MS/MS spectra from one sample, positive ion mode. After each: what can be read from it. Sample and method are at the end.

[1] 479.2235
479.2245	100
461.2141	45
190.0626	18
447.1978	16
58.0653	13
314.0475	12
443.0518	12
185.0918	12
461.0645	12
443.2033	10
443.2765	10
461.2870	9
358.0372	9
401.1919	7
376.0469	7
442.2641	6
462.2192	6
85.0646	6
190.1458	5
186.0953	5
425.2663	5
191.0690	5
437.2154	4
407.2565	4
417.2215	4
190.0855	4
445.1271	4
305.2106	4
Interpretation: The ion is C23H36NaO9+. This scan alone may not settle the call. Retention time: 4.4 min.

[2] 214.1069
172.0964	100 C8H14NO3+ loss of C2H2O
214.1082	20 C10H16NO4+ (precursor)
95.0841	8
57.0689	8 C4H9+
196.0965	7 C10H14NO3+ loss of H2O
85.0634	6
86.0950	6
81.0685	5
173.0995	5
161.1322	4
140.0339	4
154.0858	3
57.0721	3
179.1426	3
129.0907	3
69.0686	3
155.0699	3
187.0747	2
109.1009	2
112.0755	2
83.0841	2
102.0184	2
Interpretation: Likely formula C10H15NO4 ([M+H]+, ion C10H16NO4+). This scan alone may not settle the call. Estimated probability 0.90. Retention time: 4.4 min.

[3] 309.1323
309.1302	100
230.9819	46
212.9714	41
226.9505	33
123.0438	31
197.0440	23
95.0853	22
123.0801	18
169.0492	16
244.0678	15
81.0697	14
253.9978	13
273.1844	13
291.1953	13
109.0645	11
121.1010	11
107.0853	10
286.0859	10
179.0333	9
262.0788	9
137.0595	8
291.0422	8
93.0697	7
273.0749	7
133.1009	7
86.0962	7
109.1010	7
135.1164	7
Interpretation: Mass differences fit C6H8O6 to 133.1009. By mass alone: 169.0492 C8H9O4+, 137.0595 C8H9O2+, 135.1164 C10H15+, 133.1009 C10H13+, 123.0801 C8H11O+, 123.0438 C7H7O2+, 109.1010 C8H13+, 109.0645 C7H9O+, 107.0853 C8H11+, 95.0853 C7H11+, 93.0697 C7H9+, 86.0962 C5H12N+, 81.0697 C6H9+. Retention time: 4.4 min.

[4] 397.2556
397.2547	100 C20H38NaO6+ (precursor)
379.2449	20 C20H36NaO5+ loss of H2O
345.2050	6
187.1478	6 C14H19+
145.1009	4 C11H13+
201.1634	3 C15H21+
159.1165	3 C12H15+
119.0853	3 C9H11+
380.2487	3
109.1010	3 C8H13+
121.1010	2
205.1582	2 C14H21O+
147.1167	2 C11H15+
133.1009	2 C10H13+
81.0697	2 C6H9+
327.1946	2
361.1985	2
87.0440	2 C4H7O2+
95.0853	2 C7H11+
343.1901	2
196.0938	2
115.0387	2 C5H7O3+
107.0854	2 C8H11+
247.1689	1
309.1829	1
93.0697	1 C7H9+
157.1007	1 C12H13+
225.1265	1
Interpretation: Likely formula C20H38O6 ([M+Na]+, ion C20H38NaO6+). This scan alone may not settle the call. Estimated probability 0.85. Retention time: 4.4 min.

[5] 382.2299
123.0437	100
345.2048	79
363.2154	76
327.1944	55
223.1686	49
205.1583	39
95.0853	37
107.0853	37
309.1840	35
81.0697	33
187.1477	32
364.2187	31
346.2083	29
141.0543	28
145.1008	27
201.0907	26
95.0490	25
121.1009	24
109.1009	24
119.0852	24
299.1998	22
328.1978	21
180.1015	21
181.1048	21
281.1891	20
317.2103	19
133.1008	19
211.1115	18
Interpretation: Best ion formula, uncertain: C21H33O6+. The selected precursor is its M+1 isotope peak. Estimated probability 0.87. Retention time: 4.4 min.

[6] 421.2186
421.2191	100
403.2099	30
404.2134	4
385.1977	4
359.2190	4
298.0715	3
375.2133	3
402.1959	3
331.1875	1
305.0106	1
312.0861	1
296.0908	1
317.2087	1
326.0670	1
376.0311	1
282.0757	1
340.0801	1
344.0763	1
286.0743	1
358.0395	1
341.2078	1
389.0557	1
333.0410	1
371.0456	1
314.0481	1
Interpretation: The ion is C21H34NaO7+. This scan alone may not settle the call. Retention time: 4.4 min.

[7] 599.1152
581.1028	100 C30H22NaO11+ loss of H2O
599.1135	46 C30H24NaO12+ (precursor)
563.0920	34
553.1100	30 C29H22NaO10+ loss of CH2O2
582.1060	16
481.1246	15 C27H22NaO7+
545.0832	12
273.0749	12 C15H13O5+
537.1134	12 C29H22NaO9+ loss of CH2O3
580.1531	11
309.0385	11 C17H9O6+
293.0410	11 C15H10NaO5+
294.0490	11 C15H11NaO5+•
501.0931	10
548.1283	8
519.1027	8 C29H20NaO8+ loss of CH4O4
502.1218	7
335.0521	6 C17H12NaO6+
269.0414	5 C13H10NaO5+
554.1140	5
564.0988	5
243.0642	5 C14H11O4+
530.0509	5
562.1427	4
499.0743	4
475.1139	4
473.0931	3
265.0469	3
Interpretation: Likely formula C30H24O12 ([M+Na]+, ion C30H24NaO12+). Estimated probability 0.80. Retention time: 4.4 min.

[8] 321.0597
231.0646	100 C13H11O4+ loss of C2H2O4
277.0700	37 C14H13O6+ loss of CO2
321.0595	36 C15H13O8+ (precursor)
303.0498	35 C15H11O7+ loss of H2O
163.1114	18
303.1581	17
285.1478	14
267.1373	11
181.1219	10
123.0437	9 C7H7O2+
204.0776	9
203.0699	8 C12H11O3+
257.0439	7 C14H9O5+ loss of CH2O2 + H2O
232.0679	7
161.0957	7
121.1009	7
275.0545	7 C14H11O6+ loss of CH2O2
257.1529	7
229.0491	7 C13H9O4+ loss of C2H4O4
233.0802	6 C13H13O4+ loss of C2O4
145.1009	6
243.0646	6 C14H11O4+ loss of CH2O4
95.0489	6 C6H7O+
219.0647	5 C12H11O4+
175.0750	5 C11H11O2+
239.1425	5
205.0852	5 C12H13O3+
175.1113	5
Interpretation: [M+H]+ of C15H12O8; a weak lead is alternarian acid, COc1cc(O)c(C(=O)O)c(-c2c(C)cc(C(=O)O)oc2=O)c1 or something close to it. Estimated probability 0.54. Retention time: 4.4 min.
Possible structures for C15H12O8 [M+H]+ (probability): alternarian acid, COc1cc(O)c(C(=O)O)c(-c2c(C)cc(C(=O)O)oc2=O)c1, p=0.10 | Alternatain B, COc1cc(O)c(C(=O)O)c(-c2cc(=O)oc(C(=O)O)c2C)c1, p=0.05 | other, p=0.85

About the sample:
Sample origin: Alternaria
Acquired on: Q Exactive
Run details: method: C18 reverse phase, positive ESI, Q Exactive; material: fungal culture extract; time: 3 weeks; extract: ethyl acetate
Study: Chemical and Genetic Fungal Diversity
